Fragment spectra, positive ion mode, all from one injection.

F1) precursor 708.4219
strong (>30%): 116.070 [C5H10NO2+] 183.149 [C10H19N2O+] 211.144 [C11H19N2O2+] 213.123 [C10H17N2O3+] 217.118 298.176 312.192 397.244 427.255 496.312 597.325
medium (5-30%): 197.129 [C10H17N2O2+] 199.108 [C9H15N2O3+] 497.316
Call: [M+H]+ of C34H57N7O9; probably CC(C)C(NC(=O)C(NC(=O)C1CCCN1C(=O)C(N)C(C)O)C(C)C)C(=O)NC(C(=O)N1CCCC1C(=O)N1CCCC1C(=O)O)C(C)C or a near isomer. Likely class: Polypeptides. (p = 0.71). RT 287 s.
Possible structures for C34H57N7O9 [M+H]+ (probability): CC(C)C(NC(=O)C(NC(=O)C1CCCN1C(=O)C(N)C(C)O)C(C)C)C(=O)NC(C(=O)N1CCCC1C(=O)N1CCCC1C(=O)O)C(C)C (0.71); something else (0.29)

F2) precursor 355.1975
strong (>30%): 98.095 [C6H12N+] 103.053 [C8H7+] 116.070 [C5H10NO2+] 130.086 [C6H12NO2+] 131.048 [C9H7O+] 154.158 [C10H20N+] 166.078 181.101 [C14H13+] 241.155
medium (5-30%): 120.080 [C8H10N+] 130.064 [C9H8N+] 201.122 [C9H17N2O3+] 209.096 [C15H13O+] 211.180
Call: Best ion formula, uncertain: C21H27N2O3+. A better scan would help confirm this. (p = 0.76). RT 299 s.

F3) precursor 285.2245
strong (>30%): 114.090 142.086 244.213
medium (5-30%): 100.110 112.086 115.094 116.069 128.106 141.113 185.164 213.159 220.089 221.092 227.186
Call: Small ions: 116.069 C5H10NO2+, 100.110 C6H14N+. RT 280 s.

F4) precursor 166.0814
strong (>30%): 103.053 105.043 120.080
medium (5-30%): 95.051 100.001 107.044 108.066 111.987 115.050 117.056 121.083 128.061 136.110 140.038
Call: No annotation. RT 277 s.

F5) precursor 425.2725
strong (>30%): 99.090 [C5H11N2+] 116.069 [C5H10NO2+] 128.107 [C7H14NO+] 213.124 [C10H17N2O3+] 409.292
medium (5-30%): 100.074 126.090 [C7H12NO+] 141.113 [C6H13N4+] 142.096 [C6H12N3O+] 144.043 [C9H6NO+] 183.149 [C10H19N2O+] 195.149 [C11H19N2O+] 211.144 [C11H19N2O2+] 367.270 [C19H35N4O3+ (C2H2O2 lost)]
Call: Best ion formula, uncertain: C21H37N4O5+. A better scan would help confirm this. (p = 0.70). RT 301 s.

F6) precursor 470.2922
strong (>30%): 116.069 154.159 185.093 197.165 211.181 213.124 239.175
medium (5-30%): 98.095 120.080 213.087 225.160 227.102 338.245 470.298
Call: Small ions: 154.159 C10H20N+, 116.069 C5H10NO2+, 98.095 C6H12N+. RT 300 s.

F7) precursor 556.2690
strong (>30%): 556.273 [precursor]
medium (5-30%): 116.070 [C5H10NO2+] 213.123 459.221 460.224
weak (<5%): 102.054 [C4H8NO2+] 138.051 166.062 214.126 217.132 [C13H17N2O+] 229.153 235.105 245.129 362.168
Call: Likely formula C26H39N5O7 ([M+Na]+, ion C26H39N5NaO7+). (p = 0.78). RT 281 s.

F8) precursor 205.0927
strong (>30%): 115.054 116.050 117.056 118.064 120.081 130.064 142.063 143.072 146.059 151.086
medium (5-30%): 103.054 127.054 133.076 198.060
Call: Small ions: 120.081 C8H10N+. Possible markers: 120.081 (phenylalanine immonium). RT 282 s.

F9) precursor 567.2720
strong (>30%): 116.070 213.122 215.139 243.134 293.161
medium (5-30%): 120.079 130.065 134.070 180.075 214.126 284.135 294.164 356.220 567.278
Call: Small ions: 116.070 C5H10NO2+. RT 296 s.

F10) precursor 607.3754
strong (>30%): 197.128 [C10H17N2O2+] 213.123 [C10H17N2O3+] 296.197 395.265
medium (5-30%): 116.070 [C5H10NO2+] 169.133 [C9H17N2O+] 214.127 217.133 [C13H17N2O+] 245.128 297.200 360.192 [C19H26N3O4+] 367.271 396.268 607.381 [precursor]
Call: [M+H]+ of C30H50N6O7; a weak lead is CC(C)C(NC(=O)C1CCCN1)C(=O)NC(C(=O)NC(C(=O)N1CCCC1C(=O)N1CCCC1C(=O)O)C(C)C)C(C)C or something close to it. (p = 0.64). RT 279 s.
Possible structures for C30H50N6O7 [M+H]+ (probability): CC(C)C(NC(=O)C1CCCN1)C(=O)NC(C(=O)NC(C(=O)N1CCCC1C(=O)N1CCCC1C(=O)O)C(C)C)C(C)C (0.64); CC(C)C(N)C(=O)N1CCCC1C(=O)NC(C(=O)NC(C(=O)N1CCCC1C(=O)N1CCCC1C(=O)O)C(C)C)C(C)C (in silico) (0.04); something else (0.32)

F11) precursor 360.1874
strong (>30%): 116.070 [C5H10NO2+] 120.080 [C8H10N+] 217.133 [C13H17N2O+]
medium (5-30%): 121.083 213.123 [C10H17N2O3+] 218.137 245.128 [C14H17N2O2+] 263.139 [C14H19N2O3+ (C5H7NO lost)]
weak (<5%): 103.053 110.071 117.073 170.060 246.131 264.142
Call: [M+H]+ of C19H25N3O4; a weak lead is Pro-Phe-Pro, O=C(NC(Cc1ccccc1)C(=O)N1CCCC1C(=O)O)C1CCCN1 or something close to it. Likely class: Polypeptides. (p = 0.61). RT 285 s.
Possible structures for C19H25N3O4 [M+H]+ (probability): Pro-Phe-Pro, O=C(NC(Cc1ccccc1)C(=O)N1CCCC1C(=O)O)C1CCCN1 (0.61); Phe-Pro-Pro, NC(Cc1ccccc1)C(=O)N1CCCC1C(=O)N1CCCC1C(=O)O (0.08); something else (0.31)

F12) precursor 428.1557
strong (>30%): 99.091 [C5H11N2+] 120.080 [C8H10N+] 182.049 266.107
medium (5-30%): 100.074 [C5H10NO+] 116.070 [C5H10NO2+] 128.106 [C7H14NO+] 136.075 [C8H10NO+] 142.097 [C6H12N3O+] 248.096 267.111 367.270 409.292 428.160 [precursor]
Call: Likely formula C17H25N5O6S ([M+H]+, ion C17H26N5O6S+). (p = 0.86). RT 290 s.
Possible structures for C17H25N5O6S [M+H]+ (probability): CSc1nc(NCC=C(C)COC2OC(CO)C(O)C(O)C2O)c2[nH]cnc2n1 (in silico) (0.13); CSc1nc(NCC=C(C)CO)c2ncn(C3OC(CO)C(O)C(O)C3O)c2n1 (in silico) (0.03); something else (0.84)

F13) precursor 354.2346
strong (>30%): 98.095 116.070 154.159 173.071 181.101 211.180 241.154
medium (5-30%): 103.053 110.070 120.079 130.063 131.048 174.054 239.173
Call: Small ions: 154.159 C10H20N+, 116.070 C5H10NO2+, 98.095 C6H12N+. Ranked ion formulas (unconfirmed): C18H32N3O4+ (score 0.11, explains 97%). RT 291 s.

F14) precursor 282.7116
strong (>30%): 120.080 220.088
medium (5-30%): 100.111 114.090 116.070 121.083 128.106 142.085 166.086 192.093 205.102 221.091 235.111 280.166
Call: Unassigned. RT 275 s.

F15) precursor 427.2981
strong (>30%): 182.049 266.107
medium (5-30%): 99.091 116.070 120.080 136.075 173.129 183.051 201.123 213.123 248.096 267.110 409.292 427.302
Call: Best ion formula, uncertain: C20H39N6O4+. A better scan would help confirm this. Much of the strong signal is not assigned to this ion. RT 288 s.

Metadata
Organism or sample type: Photorhabdus or Xenorhabdus
Mass spectrometer: impact
Preparation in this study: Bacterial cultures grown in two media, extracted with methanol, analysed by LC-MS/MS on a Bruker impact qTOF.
Material: bacterial culture extract
Method: Bruker impact qTOF LC-MS/MS
Extract: methanol
Project: PhotoXeno Thai screen
